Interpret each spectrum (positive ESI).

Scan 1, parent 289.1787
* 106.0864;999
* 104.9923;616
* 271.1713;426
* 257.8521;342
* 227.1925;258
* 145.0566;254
Composition C18H25O3+; not identified further. A better scan would help confirm this. Retention 2789 s.

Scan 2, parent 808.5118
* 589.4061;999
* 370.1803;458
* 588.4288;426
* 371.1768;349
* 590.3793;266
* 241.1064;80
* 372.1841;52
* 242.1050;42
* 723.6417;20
Ion formula probably C48H69N3NaO6+. What was isolated is the M+2 isotope of that ion. Estimated probability 0.55. Retention 2765 s.

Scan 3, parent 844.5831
* 264.2688;999 (C18H34N+)
* 184.0734;247 (C5H15NO4P+)
* 195.0031;218
* 282.2810;91
* 252.2695;74 (C17H34N+)
* 212.7851;68
* 374.3351;57
* 670.8849;55
* 263.0462;52 (C13H12O4P+)
* 161.9397;51
* 256.8781;51
* 91.0791;51
* 822.9026;50
* 281.2327;50
* 789.0398;49
* 260.2636;48
* 137.0651;46
* 415.7643;44
* 140.1870;44
A weak lead: PE 44:8, C49H82NO8P, [M+H]+. A better scan would help confirm this. Estimated probability 0.69. Retention 2760 s.

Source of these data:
Source: Homo sapiens
MS platform: LTQ Orbitrap Velos
Study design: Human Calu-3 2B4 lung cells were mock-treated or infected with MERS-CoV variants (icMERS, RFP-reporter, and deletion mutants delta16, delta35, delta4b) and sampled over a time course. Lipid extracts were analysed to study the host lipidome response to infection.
Method: lipidomics, positive mode
Time: 12 hours
Material: Calu-3 2B4 cells
Treatment: MERS-CoV delta35 mutant infection
Dataset: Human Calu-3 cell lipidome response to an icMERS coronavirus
